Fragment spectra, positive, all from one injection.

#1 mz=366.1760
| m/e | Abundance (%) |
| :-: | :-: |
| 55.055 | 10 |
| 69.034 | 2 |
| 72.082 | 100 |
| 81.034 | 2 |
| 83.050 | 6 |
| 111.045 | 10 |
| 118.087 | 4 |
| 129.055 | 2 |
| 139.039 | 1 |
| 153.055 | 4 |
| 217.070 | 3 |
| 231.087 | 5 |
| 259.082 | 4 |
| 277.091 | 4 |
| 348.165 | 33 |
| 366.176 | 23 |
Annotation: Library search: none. No formula scored well. Fragments with one fitting formula: 111.045 C6H7O2+. It comes off at 58 s.

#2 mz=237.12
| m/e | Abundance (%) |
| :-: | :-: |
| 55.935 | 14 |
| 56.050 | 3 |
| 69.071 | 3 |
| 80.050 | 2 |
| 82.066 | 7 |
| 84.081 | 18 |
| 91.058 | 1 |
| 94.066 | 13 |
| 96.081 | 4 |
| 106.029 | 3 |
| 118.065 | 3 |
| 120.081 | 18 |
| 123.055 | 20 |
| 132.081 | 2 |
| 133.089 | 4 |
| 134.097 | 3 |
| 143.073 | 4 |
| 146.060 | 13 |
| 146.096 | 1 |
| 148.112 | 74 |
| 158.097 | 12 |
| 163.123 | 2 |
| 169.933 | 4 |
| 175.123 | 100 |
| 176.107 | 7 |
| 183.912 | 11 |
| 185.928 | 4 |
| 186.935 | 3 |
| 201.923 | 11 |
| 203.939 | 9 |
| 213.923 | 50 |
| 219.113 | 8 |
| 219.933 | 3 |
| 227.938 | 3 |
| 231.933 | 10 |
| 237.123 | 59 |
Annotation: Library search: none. No formula scored well. Fragments with one fitting formula: 94.066 C6H8N+. It comes off at 59 s.

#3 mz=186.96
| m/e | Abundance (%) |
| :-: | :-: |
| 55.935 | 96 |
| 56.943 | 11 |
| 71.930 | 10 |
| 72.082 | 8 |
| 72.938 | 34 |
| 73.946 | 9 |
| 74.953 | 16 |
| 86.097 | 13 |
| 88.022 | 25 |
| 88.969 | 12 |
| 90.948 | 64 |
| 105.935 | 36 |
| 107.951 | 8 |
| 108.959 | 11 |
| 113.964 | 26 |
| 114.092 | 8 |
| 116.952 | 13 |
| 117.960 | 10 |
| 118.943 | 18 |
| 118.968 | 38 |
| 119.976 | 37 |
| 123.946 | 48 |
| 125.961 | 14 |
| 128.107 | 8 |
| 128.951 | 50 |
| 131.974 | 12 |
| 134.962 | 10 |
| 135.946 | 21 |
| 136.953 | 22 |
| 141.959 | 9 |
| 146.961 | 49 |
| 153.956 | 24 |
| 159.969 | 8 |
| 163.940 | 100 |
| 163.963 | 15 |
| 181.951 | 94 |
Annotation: Likely inorganic or metal-containing ion. It comes off at 55 s.

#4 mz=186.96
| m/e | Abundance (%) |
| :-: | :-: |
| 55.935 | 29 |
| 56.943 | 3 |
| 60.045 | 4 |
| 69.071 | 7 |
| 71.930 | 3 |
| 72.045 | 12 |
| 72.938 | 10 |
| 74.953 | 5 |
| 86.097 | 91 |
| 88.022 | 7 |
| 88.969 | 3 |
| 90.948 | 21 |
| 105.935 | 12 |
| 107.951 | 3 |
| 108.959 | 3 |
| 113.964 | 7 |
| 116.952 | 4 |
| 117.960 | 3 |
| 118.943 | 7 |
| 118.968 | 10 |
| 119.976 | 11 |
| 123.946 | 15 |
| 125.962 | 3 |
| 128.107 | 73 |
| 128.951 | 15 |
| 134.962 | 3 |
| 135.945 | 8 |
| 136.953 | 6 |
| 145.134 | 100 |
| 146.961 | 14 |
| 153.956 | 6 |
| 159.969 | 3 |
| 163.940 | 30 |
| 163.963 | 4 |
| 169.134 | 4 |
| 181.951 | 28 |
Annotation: Likely inorganic or metal-containing ion. It comes off at 60 s.

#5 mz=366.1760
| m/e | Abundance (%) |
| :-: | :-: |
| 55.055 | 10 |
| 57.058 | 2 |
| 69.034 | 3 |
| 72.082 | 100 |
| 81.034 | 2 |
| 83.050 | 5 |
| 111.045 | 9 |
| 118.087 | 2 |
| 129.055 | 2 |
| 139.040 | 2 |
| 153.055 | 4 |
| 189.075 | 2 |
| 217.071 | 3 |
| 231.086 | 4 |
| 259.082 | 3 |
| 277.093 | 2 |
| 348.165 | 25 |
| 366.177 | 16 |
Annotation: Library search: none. No formula scored well. Fragments with one fitting formula: 111.045 C6H7O2+. It comes off at 60 s.

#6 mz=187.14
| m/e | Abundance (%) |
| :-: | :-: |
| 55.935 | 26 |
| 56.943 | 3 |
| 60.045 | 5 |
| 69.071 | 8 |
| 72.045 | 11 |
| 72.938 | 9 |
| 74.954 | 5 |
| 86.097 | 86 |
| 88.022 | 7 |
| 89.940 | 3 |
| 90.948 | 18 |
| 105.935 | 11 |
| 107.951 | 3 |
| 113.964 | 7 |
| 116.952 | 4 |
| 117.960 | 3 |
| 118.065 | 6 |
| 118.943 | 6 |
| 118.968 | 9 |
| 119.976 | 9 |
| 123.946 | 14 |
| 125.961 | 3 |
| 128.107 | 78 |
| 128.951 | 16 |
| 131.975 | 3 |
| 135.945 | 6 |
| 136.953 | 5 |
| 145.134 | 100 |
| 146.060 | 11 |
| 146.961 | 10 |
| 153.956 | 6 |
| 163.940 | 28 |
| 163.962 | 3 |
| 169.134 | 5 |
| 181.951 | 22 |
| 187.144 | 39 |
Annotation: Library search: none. No formula scored well. It comes off at 60 s.

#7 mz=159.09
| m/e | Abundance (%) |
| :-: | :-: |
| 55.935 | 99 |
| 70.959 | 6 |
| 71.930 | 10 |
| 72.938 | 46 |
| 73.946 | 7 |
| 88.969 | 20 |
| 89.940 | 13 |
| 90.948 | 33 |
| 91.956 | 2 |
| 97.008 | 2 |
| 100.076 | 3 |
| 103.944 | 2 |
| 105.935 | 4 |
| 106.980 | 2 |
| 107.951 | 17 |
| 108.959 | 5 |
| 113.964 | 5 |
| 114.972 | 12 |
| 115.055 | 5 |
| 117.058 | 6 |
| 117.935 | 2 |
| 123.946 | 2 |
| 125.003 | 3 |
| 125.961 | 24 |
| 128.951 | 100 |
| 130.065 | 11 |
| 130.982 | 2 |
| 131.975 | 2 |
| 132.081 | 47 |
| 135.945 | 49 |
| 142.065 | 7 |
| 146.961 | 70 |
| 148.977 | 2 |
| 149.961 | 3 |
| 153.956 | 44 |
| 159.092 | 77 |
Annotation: Likely inorganic or metal-containing ion. It comes off at 59 s.

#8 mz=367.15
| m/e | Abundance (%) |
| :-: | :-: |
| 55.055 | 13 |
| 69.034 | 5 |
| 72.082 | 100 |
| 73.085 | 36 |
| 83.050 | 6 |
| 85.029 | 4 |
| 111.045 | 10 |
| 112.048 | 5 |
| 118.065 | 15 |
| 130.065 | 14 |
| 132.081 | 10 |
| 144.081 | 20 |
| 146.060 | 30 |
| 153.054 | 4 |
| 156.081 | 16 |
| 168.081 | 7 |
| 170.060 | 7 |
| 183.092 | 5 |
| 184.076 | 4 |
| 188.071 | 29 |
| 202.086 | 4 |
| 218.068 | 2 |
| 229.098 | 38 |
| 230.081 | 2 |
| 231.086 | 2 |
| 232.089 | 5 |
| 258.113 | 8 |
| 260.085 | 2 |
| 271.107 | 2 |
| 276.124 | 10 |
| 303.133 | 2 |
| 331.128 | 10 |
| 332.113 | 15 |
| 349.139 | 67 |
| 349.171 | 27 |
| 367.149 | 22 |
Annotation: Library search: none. No formula scored well. Fragments with one fitting formula: 156.081 C11H10N+, 144.081 C10H10N+, 132.081 C9H10N+, 130.065 C9H8N+, 118.065 C8H8N+, 111.045 C6H7O2+, 83.050 C5H7O+. It comes off at 58 s.

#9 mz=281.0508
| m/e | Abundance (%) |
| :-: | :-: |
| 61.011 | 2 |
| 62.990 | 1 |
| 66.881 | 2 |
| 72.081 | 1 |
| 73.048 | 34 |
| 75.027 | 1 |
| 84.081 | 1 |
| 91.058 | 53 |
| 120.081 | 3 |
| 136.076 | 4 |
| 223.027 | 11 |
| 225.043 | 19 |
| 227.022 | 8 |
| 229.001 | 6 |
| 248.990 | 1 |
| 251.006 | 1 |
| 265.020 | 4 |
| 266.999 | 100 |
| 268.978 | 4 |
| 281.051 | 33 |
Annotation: Likely siloxane background ion. It comes off at 55 s.

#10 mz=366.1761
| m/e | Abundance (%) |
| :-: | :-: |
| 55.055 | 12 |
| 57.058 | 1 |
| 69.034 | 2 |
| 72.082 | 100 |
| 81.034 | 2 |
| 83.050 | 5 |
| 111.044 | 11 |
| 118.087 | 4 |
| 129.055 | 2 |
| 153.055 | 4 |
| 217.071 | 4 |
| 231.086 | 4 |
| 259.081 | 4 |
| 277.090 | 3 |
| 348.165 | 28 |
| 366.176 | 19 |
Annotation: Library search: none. No formula scored well. Fragments with one fitting formula: 111.044 C6H7O2+. It comes off at 56 s.

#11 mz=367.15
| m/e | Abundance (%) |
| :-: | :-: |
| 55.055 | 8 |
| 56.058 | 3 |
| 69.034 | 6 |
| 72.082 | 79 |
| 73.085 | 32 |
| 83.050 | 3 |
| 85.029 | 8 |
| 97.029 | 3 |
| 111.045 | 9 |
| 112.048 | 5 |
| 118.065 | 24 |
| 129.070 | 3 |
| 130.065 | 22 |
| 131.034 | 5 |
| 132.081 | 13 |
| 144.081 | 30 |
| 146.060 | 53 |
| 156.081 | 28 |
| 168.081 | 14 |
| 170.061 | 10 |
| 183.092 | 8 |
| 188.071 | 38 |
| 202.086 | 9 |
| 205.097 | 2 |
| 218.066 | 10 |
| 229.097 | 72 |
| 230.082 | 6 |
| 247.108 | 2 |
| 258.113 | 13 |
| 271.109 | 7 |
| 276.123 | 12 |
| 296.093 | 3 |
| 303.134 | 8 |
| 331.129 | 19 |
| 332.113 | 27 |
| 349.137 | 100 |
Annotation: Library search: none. No formula scored well. Fragments with one fitting formula: 156.081 C11H10N+, 144.081 C10H10N+, 132.081 C9H10N+, 131.034 C5H7O4+, 130.065 C9H8N+, 118.065 C8H8N+. It comes off at 60 s.

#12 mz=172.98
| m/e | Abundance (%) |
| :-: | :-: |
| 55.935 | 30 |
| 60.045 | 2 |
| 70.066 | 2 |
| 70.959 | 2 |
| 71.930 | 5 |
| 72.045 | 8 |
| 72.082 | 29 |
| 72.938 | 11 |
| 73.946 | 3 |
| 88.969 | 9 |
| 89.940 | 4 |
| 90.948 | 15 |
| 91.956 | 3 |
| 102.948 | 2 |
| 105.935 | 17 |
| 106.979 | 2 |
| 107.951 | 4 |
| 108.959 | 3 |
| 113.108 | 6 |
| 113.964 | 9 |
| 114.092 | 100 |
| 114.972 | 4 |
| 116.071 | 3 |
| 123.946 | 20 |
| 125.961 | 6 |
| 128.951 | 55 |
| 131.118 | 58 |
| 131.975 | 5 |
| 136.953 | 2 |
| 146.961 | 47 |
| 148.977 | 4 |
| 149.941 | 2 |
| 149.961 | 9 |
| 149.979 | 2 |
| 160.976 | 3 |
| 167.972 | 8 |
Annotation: Likely inorganic or metal-containing ion. It comes off at 56 s.

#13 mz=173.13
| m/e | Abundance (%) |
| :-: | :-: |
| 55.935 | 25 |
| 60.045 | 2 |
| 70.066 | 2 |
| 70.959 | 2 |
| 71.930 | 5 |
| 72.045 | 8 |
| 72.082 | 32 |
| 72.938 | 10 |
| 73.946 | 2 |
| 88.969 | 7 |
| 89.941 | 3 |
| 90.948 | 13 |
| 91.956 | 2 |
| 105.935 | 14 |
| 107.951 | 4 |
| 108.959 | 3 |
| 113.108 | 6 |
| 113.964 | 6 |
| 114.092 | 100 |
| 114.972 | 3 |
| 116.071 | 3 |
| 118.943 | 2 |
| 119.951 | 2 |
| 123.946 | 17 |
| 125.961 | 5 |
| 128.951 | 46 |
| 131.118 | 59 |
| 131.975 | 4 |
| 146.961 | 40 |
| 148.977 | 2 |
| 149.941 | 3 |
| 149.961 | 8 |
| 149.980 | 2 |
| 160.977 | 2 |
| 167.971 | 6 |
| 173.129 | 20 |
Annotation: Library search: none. No formula scored well. Fragments with one fitting formula: 131.118 C6H15N2O+, 114.092 C6H12NO+, 113.108 C6H13N2+. It comes off at 54 s.

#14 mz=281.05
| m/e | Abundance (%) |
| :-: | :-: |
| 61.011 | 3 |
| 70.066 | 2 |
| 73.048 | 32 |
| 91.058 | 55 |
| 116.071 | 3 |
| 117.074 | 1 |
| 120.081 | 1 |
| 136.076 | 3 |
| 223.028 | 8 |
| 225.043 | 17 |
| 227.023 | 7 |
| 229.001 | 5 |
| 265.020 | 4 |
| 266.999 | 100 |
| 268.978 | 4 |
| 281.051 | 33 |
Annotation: Likely siloxane background ion. It comes off at 57 s.

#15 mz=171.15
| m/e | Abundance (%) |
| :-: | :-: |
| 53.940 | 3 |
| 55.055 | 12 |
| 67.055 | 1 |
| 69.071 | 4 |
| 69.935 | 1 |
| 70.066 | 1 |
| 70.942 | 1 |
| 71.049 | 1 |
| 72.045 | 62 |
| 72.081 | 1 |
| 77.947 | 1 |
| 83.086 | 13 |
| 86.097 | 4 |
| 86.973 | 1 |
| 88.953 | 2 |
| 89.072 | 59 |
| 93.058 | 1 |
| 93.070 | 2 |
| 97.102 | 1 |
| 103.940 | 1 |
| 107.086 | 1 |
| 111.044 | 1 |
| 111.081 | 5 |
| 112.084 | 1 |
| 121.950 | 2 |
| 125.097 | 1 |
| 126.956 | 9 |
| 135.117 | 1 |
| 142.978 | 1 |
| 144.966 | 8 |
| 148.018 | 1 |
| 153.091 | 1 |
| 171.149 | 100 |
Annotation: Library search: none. No formula scored well. Fragments with one fitting formula: 111.081 C7H11O+, 89.072 C3H9N2O+, 86.097 C5H12N+. It comes off at 53 s.

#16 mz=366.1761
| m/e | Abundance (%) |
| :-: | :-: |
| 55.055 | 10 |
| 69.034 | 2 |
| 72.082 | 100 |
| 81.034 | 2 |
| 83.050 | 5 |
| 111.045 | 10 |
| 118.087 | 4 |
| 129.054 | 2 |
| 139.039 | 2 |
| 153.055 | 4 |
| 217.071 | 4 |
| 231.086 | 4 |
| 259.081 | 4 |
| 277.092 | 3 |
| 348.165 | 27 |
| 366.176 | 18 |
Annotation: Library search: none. No formula scored well. Fragments with one fitting formula: 111.045 C6H7O2+. It comes off at 54 s.

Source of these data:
Species: Curvularia lunata
Acquired on: Q Exactive Plus
Preparation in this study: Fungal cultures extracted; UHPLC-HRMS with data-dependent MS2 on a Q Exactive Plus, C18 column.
Method: UHPLC-HRMS ddMS2 C18 Q Exactive Plus
Title: environmental fungi dataset 01
